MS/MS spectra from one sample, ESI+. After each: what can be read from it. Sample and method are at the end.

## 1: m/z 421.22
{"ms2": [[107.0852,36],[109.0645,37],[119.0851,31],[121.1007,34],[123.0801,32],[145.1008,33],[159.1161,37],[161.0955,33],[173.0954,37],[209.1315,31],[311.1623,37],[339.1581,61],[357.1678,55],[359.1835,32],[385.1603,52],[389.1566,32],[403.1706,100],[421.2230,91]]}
Fragments with one fitting formula: 159.1161 C12H15+, 145.1008 C11H13+, 121.1007 C9H13+, 119.0851 C9H11+, 107.0852 C8H11+. Retention time: 384 s.

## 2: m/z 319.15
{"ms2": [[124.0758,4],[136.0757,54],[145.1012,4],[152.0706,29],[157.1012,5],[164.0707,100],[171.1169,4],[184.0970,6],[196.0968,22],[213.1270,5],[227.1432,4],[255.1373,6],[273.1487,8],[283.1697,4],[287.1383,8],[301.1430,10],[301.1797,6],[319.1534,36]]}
Unknown. Retention time: 356 s.

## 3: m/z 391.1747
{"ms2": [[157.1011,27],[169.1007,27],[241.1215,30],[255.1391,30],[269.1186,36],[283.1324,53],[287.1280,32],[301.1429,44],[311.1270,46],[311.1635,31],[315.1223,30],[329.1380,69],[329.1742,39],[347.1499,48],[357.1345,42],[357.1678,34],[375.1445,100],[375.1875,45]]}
Fragments with one fitting formula: 169.1007 C13H13+, 157.1011 C12H13+. Retention time: 311 s.

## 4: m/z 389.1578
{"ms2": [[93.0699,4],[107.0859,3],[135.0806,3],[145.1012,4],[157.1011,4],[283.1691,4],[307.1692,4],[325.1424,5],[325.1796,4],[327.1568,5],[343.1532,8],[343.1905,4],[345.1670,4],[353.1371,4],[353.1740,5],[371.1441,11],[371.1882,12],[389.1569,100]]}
Fragments with one fitting formula: 157.1011 C12H13+, 145.1012 C11H13+, 135.0806 C9H11O+, 107.0859 C8H11+, 93.0699 C7H9+. Retention time: 369 s.

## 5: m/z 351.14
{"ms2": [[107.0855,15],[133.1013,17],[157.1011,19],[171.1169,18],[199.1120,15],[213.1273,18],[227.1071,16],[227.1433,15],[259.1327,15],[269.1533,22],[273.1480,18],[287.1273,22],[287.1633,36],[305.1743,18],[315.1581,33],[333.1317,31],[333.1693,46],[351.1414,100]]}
Probably not a sample metabolite as such: calcium adduct ion, CaC16H27N2O2S+. Confidence 0.53. Retention time: 365 s.

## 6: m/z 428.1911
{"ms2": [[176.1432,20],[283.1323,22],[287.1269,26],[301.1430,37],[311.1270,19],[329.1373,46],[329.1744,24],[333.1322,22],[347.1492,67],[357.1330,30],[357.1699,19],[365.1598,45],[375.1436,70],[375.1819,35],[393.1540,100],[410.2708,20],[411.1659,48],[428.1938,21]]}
No confident match or formula. Retention time: 318 s.

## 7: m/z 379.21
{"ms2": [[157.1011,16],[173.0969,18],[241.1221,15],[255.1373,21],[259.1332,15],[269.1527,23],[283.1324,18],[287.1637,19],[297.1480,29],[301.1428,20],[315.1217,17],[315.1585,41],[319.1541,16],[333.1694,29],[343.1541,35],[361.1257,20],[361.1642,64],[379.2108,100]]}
Fragments with one fitting formula: 157.1011 C12H13+. Retention time: 357 s.

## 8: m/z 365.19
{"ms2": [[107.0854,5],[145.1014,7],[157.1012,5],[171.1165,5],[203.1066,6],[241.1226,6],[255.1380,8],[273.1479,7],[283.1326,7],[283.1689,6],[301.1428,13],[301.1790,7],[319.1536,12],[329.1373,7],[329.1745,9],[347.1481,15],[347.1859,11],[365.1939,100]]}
Fragments with one fitting formula: 171.1165 C13H15+, 157.1012 C12H13+, 145.1014 C11H13+, 107.0854 C8H11+. Retention time: 374 s.

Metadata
Source given for the study: environmental samples
Acquired on: Q Exactive
Sample metadata: setting: coral reef; material: coral reef seawater dissolved organic matter; extract: PPL solid phase extraction
Study: Coral Reef DOM - HRAMP
